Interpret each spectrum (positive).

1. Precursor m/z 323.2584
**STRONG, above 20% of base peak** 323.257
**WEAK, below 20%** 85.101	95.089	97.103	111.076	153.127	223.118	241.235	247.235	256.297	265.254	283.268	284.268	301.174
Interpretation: Peaks explained: 265.254 C18H33O+, 153.127 C10H17O+. Ion formula probably C20H35O3+. Eluted at 377 s.

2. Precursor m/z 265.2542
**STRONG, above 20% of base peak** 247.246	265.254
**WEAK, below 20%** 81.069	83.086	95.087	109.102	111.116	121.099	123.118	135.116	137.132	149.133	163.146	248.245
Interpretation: The ion is C18H33O+. Class: Fatty Acyls. Eluted at 378 s.

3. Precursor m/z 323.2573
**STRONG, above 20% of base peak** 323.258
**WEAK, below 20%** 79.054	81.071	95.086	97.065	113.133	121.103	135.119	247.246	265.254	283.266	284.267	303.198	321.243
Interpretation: Assigned ions: 265.254 C18H33O+, 113.133 C8H17+, 97.065 C6H9O+, 95.086 C7H11+, 81.071 C6H9+, 79.054 C6H7+. Ion formula probably C20H35O3+. Eluted at 379 s.

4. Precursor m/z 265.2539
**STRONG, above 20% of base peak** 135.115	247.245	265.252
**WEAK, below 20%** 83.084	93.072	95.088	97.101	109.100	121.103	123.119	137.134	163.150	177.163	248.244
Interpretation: Ion formula probably C18H33O+. A better scan would help confirm this. Eluted at 380 s.

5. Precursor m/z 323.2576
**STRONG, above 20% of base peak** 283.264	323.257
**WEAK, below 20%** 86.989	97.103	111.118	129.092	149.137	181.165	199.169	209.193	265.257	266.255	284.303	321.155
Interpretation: Ion formula probably C20H35O3+. Eluted at 380 s.

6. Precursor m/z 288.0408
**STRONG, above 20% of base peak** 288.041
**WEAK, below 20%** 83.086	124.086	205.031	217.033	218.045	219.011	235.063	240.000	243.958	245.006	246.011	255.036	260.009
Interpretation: Losses from the precursor: C2H4 to 260.009. By mass alone: 83.086 C6H11+. Eluted at 382 s.

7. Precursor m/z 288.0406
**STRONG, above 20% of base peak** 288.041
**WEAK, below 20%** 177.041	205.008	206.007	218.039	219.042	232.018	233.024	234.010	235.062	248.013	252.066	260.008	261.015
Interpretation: Ion formula probably C13H10ClF3NO+. Eluted at 383 s.

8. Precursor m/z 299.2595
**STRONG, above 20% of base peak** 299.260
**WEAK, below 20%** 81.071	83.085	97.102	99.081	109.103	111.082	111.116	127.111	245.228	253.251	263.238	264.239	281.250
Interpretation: Likely formula C18H34O3 ([M+H]+, ion C18H35O3+). Eluted at 384 s.

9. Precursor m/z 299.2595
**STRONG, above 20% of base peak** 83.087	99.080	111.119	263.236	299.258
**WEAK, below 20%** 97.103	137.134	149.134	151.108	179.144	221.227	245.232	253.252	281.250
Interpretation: The ion is C18H35O3+. A better scan would help confirm this. Eluted at 384 s.

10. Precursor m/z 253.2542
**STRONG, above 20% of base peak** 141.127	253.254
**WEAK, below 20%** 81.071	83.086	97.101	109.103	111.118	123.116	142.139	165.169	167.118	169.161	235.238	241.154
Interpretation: The ion is C17H33O+. A better scan would help confirm this. Eluted at 389 s.

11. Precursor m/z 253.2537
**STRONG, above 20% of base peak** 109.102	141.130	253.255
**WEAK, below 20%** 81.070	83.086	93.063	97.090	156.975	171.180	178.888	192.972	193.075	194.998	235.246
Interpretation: By mass alone: 109.102 C8H13+, 83.086 C6H11+, 81.070 C6H9+. Eluted at 390 s.

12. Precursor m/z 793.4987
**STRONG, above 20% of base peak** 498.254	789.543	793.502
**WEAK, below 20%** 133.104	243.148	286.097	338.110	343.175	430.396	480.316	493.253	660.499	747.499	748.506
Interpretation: Ion formula probably C42H75NaO10P+. This ion alone may not settle the call. Eluted at 391 s.

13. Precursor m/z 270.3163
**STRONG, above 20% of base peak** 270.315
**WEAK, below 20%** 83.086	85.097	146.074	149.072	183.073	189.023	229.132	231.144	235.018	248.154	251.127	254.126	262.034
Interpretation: Ion formula probably C18H40N+. Eluted at 392 s.

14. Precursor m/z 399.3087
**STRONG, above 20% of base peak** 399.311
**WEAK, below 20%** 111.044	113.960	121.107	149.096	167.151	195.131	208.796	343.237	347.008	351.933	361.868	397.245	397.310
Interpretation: Ion formula probably C21H44NaO5+. This ion alone may not settle the call. Eluted at 392 s.

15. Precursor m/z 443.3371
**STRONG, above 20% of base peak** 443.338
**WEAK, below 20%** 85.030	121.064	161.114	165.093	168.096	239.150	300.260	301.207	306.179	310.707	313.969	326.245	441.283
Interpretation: Ion formula probably C23H48NaO6+. This ion alone may not settle the call. Eluted at 393 s.

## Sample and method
Sample origin: Homo sapiens
MS platform: impact
Run details: material: feces; clinical group: healthy; time: day 6; method: C18 reverse phase, ESI positive, Maxis Impact HD; extract: ethanol-water (9:1)
Title: Malawi Legume Study
Repository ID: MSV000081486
